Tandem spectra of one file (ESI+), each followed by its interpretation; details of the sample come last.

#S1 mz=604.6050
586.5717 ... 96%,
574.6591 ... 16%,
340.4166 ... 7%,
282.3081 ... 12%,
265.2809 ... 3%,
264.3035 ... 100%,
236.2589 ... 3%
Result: Ion formula C40H78NO2+; adduct and structure open. This scan alone may not settle the call. Much of the strong signal is not assigned to this ion. Elutes at 23.7 min.

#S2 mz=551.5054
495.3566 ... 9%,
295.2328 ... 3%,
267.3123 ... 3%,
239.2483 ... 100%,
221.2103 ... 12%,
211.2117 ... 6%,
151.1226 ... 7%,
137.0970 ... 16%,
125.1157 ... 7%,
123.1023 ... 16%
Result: Ion formula C35H67O4+; adduct and structure open. This scan alone may not settle the call. Much of the strong signal is not assigned to this ion. Elutes at 23.3 min.

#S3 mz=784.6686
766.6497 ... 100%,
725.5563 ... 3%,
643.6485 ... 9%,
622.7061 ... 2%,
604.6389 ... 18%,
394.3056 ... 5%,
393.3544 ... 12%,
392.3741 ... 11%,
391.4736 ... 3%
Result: Ion formula probably C46H90NO8+. This scan alone may not settle the call. Elutes at 23.7 min.

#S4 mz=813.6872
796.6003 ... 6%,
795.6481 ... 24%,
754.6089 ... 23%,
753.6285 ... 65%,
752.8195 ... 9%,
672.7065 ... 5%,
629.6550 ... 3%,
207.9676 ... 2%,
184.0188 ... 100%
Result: Ion formula C47H94N2O6P+; adduct and structure open. This scan alone may not settle the call. Elutes at 23.8 min.

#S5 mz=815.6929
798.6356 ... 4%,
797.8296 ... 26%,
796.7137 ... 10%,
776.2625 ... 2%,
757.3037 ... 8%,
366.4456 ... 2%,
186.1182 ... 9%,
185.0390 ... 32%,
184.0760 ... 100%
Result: Ion formula probably C47H94N2O6P+. What was isolated is the M+2 isotope of that ion. Elutes at 23.5 min.

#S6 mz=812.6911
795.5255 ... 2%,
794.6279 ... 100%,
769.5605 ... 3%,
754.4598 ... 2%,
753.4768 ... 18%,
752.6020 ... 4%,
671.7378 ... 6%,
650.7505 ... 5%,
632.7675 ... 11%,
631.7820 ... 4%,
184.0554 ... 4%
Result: Ion formula probably C48H92NO8+. What was isolated is the M+2 isotope of that ion. Elutes at 23.6 min.

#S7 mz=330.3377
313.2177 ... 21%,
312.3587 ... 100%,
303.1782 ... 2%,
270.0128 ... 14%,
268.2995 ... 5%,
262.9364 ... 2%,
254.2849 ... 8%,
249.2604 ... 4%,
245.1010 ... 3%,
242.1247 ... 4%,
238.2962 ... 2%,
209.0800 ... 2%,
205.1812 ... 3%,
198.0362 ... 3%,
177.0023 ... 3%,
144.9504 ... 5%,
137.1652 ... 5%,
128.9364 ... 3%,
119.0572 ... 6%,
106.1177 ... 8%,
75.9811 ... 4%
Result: Ion formula C20H44NO2+; adduct and structure open. Much of the strong signal is not assigned to this ion. Elutes at 23.9 min.

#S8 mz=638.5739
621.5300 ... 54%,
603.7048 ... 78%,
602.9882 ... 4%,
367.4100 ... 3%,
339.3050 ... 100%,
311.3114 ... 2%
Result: Ion formula probably C39H76NO5+. Elutes at 23.5 min.

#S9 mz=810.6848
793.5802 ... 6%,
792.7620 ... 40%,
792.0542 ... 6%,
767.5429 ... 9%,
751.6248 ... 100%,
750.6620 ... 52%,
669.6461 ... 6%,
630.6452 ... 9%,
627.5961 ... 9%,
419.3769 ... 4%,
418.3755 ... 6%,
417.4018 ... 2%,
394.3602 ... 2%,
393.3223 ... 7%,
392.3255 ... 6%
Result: Ion formula probably C48H92NO8+. This scan alone may not settle the call. Elutes at 23.8 min.

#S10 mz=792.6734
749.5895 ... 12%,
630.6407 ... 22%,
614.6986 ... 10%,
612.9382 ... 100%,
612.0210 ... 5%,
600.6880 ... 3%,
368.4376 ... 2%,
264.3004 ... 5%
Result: Ion formula C48H90NO7+; adduct and structure open. This scan alone may not settle the call. Much of the strong signal is not assigned to this ion. Elutes at 23.8 min.

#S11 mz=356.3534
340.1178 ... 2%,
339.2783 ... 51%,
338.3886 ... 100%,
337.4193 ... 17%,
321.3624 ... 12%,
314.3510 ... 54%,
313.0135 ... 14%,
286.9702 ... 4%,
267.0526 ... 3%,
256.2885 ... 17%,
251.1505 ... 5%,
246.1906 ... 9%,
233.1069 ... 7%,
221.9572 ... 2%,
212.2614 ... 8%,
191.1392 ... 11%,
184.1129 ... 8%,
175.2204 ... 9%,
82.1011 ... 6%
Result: Ion formula C22H46NO2+; adduct and structure open. Much of the strong signal is not assigned to this ion. Elutes at 23.8 min.

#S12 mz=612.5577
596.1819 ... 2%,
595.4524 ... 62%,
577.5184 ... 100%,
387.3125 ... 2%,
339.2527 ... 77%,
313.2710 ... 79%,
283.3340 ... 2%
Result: Ion formula C37H74NO5+; adduct and structure open. Elutes at 23.4 min.

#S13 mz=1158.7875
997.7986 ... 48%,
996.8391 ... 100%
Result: Ion formula probably C60H113NNaO18+. Another ion of the same compound would help confirm this. Elutes at 23.9 min.

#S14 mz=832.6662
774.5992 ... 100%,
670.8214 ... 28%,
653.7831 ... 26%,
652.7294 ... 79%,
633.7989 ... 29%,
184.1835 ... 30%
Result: Ion formula probably C48H91NNaO8+. Another ion of the same compound would help confirm this. Elutes at 23.6 min.

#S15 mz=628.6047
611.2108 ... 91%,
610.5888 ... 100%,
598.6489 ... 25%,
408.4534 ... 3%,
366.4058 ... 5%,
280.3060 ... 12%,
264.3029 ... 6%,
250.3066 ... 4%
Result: Ion formula C42H78NO2+; adduct and structure open. This scan alone may not settle the call. Much of the strong signal is not assigned to this ion. Elutes at 23.8 min.

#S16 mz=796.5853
796.5793 ... 17% C43H84NNaO8P+ (precursor),
753.5427 ... 16% C41H79NaO8P+ loss of C2H5N,
737.5475 ... 2%,
673.5763 ... 3%,
655.5659 ... 77% C41H76NaO4+,
633.5839 ... 86% C41H77O4+,
489.2961 ... 3%,
471.2858 ... 3%,
441.2390 ... 6% C21H39NaO6P+,
265.2753 ... 3%,
265.2513 ... 3%,
264.2696 ... 3%,
184.0739 ... 13%,
164.0089 ... 100% C2H8NNaO4P+,
146.9821 ... 3%,
145.9984 ... 5% C2H6NNaO3P+,
120.9665 ... 56%,
95.0859 ... 3%
Result: Ion formula probably C43H84NNaO8P+. Elutes at 23.6 min.

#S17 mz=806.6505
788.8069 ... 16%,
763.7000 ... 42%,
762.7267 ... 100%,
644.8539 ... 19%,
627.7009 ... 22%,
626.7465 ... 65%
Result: Ion formula C46H89NNaO8+; adduct and structure open. Another ion of the same compound would help confirm this. Elutes at 23.7 min.

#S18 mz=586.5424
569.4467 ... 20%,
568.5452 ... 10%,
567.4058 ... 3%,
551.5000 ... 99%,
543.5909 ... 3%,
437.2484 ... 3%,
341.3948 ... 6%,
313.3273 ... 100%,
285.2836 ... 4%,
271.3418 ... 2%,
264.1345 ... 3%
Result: Ion formula probably C35H72NO5+. Much of the strong signal is not assigned to this ion. Elutes at 23.4 min.

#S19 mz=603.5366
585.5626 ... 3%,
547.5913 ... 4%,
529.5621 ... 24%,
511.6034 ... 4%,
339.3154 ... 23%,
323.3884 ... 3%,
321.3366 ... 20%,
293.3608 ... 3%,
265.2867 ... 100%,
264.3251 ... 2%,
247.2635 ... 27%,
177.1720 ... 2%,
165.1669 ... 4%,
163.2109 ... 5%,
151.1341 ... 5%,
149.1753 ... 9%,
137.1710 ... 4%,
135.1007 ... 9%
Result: Ion formula C39H71O4+; adduct and structure open. This scan alone may not settle the call. Elutes at 23.5 min.

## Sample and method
Organism: Homo sapiens
Acquired on: LTQ Orbitrap Velos
Strain: HEK293T
Material: cells
Time: 48 h
Treatment: viral protein orf7b plasmid
Project: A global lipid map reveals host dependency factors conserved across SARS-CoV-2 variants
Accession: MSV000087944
